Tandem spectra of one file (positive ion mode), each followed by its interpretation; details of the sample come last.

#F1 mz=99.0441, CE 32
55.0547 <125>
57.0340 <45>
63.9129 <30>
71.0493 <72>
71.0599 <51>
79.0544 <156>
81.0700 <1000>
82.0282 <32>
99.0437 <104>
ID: Best ion formula, uncertain: C5H7O2+. This scan alone may not settle the call. The spectrum may be mixed. Observed at 413 s.

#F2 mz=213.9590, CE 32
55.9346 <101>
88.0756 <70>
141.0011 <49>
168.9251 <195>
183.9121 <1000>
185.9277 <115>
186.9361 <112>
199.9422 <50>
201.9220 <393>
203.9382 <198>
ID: Likely inorganic or metal-containing ion. Estimated probability 0.80. Observed at 413 s.

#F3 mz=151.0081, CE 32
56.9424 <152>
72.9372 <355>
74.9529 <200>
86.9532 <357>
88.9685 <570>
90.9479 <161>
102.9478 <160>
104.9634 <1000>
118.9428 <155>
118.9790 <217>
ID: Likely inorganic or metal-containing ion. Estimated probability 0.80. Observed at 413 s.

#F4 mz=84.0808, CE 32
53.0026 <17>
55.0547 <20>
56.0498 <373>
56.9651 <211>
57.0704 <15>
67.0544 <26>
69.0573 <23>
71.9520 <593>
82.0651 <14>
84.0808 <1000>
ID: Composition C5H10N+; not identified further. The spectrum may be mixed. Observed at 414 s.

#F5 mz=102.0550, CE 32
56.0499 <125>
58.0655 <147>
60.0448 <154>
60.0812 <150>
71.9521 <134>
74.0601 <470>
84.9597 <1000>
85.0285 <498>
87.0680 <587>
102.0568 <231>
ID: Likely formula C4H7NO2 ([M+H]+, ion C4H8NO2+). The spectrum may be mixed. Observed at 414 s.

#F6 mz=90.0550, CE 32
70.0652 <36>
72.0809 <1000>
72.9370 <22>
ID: Composition C3H8NO2+; not identified further. Some main peaks are unassigned, so the spectrum may be mixed. The spectrum may be mixed. Observed at 414 s.

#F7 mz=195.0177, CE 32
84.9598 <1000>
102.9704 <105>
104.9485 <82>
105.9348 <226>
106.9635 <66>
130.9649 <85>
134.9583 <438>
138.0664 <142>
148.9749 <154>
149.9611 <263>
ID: Likely inorganic or metal-containing ion. Estimated probability 0.80. The spectrum may be mixed. Observed at 414 s.

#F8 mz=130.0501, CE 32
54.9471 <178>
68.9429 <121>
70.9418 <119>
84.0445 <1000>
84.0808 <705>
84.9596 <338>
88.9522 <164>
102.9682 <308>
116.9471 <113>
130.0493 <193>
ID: [M+H-H2O]+ of C5H9NO4, probably glutamic acid, NC(CCC(=O)O)C(=O)O. The spectrum may be mixed. Observed at 414 s.

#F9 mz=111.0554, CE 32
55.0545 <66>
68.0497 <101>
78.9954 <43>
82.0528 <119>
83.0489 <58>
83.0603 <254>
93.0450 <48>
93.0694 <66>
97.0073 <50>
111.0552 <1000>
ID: Likely formula C5H6N2O ([M+H]+, ion C5H7N2O+). Estimated probability 0.80. The spectrum may be mixed. Observed at 414 s.
Annotated peaks: m/z 55.0545 C4H7+ loss of CN2O; m/z 68.0497 C4H6N+ loss of HNCO; m/z 83.0603 C4H7N2+ loss of CO; m/z 93.0450 C5H5N2+ loss of H2O; m/z 111.0552 C5H7N2O+ precursor
Ranked candidates for C5H6N2O [M+H]+: Imidazole-4-acetaldehyde, O=CCc1c[nH]cn1 25%; none of these 75%

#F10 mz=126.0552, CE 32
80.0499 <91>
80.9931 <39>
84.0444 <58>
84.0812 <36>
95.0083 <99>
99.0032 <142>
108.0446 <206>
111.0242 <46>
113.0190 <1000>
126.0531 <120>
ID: Best ion formula, uncertain: C6H8NO2+. Some main peaks are unassigned, so the spectrum may be mixed. The spectrum may be mixed. Observed at 414 s.

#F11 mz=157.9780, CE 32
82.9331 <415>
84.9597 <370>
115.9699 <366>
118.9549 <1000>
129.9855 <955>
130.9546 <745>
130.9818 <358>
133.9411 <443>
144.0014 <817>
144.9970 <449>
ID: Likely inorganic or metal-containing ion. Estimated probability 0.80. The spectrum may be mixed. Observed at 414 s.

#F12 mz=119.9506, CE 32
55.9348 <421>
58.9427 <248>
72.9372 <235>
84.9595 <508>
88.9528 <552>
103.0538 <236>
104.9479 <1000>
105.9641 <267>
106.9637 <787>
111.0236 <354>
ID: Likely inorganic or metal-containing ion. Estimated probability 0.80. The spectrum may be mixed. Observed at 414 s.

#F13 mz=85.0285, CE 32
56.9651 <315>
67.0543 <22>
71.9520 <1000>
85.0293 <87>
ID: Composition C4H5O2+; not identified further. This ion alone may not settle the call. The spectrum may be mixed. Observed at 414 s.

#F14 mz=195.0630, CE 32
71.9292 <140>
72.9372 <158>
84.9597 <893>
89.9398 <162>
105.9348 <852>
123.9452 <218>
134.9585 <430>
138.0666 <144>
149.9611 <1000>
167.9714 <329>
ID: Likely inorganic or metal-containing ion. Estimated probability 0.80. The spectrum may be mixed. Observed at 414 s.

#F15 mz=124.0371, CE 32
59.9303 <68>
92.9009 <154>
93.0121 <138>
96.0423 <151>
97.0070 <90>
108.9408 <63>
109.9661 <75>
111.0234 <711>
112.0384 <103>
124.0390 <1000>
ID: No annotation. The spectrum may be mixed. Observed at 415 s.

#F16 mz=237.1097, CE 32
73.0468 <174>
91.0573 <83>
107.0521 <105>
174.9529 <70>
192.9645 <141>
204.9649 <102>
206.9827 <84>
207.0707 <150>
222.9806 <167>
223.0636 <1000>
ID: Likely siloxane background ion. Estimated probability 0.95. The spectrum may be mixed. Observed at 415 s.

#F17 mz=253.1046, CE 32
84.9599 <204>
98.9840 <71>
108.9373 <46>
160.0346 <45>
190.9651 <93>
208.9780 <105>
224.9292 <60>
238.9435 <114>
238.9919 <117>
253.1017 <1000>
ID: Likely inorganic or metal-containing ion. Estimated probability 0.80. Observed at 415 s.

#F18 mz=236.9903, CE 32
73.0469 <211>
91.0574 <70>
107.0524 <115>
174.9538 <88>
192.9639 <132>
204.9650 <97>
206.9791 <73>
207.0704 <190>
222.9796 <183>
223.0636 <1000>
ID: Likely siloxane background ion. Estimated probability 0.95. The spectrum may be mixed. Observed at 416 s.

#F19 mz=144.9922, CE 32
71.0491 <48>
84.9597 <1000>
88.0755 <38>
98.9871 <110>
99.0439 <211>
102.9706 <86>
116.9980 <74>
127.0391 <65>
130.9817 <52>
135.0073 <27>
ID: Likely inorganic or metal-containing ion. Estimated probability 0.80. The spectrum may be mixed. Observed at 416 s.

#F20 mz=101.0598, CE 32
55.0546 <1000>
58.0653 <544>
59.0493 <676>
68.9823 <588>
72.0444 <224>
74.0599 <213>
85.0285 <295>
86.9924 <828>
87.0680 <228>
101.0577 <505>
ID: Losses from the precursor: C2H2O to 59.0493, CH2O2 to 55.0546. By mass alone: 85.0285 C4H5O2+, 72.0444 C3H6NO+, 59.0493 C3H7O+, 55.0546 C4H7+. The spectrum may be mixed. Observed at 416 s.

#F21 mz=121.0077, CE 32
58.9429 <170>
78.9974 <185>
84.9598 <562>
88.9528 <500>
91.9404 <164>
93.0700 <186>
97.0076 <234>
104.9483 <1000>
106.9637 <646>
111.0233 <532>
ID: Likely inorganic or metal-containing ion. Estimated probability 0.80. The spectrum may be mixed. Observed at 416 s.

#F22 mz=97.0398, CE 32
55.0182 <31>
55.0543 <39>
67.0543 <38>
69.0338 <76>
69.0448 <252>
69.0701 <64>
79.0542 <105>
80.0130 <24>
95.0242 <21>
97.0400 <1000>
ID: Likely formula C4H4N2O ([M+H]+, ion C4H5N2O+). The spectrum may be mixed. Observed at 416 s.

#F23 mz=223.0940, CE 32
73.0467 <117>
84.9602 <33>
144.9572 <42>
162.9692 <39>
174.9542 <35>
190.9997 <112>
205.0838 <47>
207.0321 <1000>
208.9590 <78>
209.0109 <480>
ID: Likely siloxane background ion. Estimated probability 0.95. The spectrum may be mixed. Observed at 416 s.

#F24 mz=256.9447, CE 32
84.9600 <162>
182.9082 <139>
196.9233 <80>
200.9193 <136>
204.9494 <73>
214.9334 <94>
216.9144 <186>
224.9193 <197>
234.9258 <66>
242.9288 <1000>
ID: Likely inorganic or metal-containing ion. Estimated probability 0.80. Observed at 417 s.

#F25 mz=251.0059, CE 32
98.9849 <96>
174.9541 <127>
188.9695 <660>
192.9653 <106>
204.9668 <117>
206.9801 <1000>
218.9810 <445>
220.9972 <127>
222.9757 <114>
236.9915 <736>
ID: Likely inorganic or metal-containing ion. Estimated probability 0.80. Observed at 417 s.

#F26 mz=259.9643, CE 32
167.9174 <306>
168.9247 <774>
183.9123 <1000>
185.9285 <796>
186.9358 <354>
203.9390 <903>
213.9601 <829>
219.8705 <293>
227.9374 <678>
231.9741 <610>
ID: Likely inorganic or metal-containing ion. Estimated probability 0.80. The spectrum may be mixed. Observed at 417 s.

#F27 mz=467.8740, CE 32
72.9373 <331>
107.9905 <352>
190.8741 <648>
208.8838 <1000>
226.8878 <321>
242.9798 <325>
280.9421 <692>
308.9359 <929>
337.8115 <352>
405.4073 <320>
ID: Likely inorganic or metal-containing ion. Estimated probability 0.80. Observed at 417 s.

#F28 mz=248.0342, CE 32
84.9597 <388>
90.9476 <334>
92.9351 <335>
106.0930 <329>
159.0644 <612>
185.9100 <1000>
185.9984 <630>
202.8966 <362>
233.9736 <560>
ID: Likely inorganic or metal-containing ion. Estimated probability 0.80. Observed at 417 s.

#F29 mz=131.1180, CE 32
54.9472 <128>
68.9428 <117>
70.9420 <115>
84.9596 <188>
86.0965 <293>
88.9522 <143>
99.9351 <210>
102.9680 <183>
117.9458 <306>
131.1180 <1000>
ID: Likely inorganic or metal-containing ion. Estimated probability 0.80. The spectrum may be mixed. Observed at 417 s.

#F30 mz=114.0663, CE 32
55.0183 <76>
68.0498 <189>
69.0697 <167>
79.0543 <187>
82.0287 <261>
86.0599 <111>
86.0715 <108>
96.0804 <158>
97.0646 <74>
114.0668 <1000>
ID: Composition C4H8N3O+; not identified further. The spectrum may be mixed. Observed at 418 s.

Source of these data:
Sample origin: Homo sapiens
MS platform: Thermo Q Exactive HF-X Orbitrap
Run type: standard
Material: NIST SRM 1950 blood plasma
Sample: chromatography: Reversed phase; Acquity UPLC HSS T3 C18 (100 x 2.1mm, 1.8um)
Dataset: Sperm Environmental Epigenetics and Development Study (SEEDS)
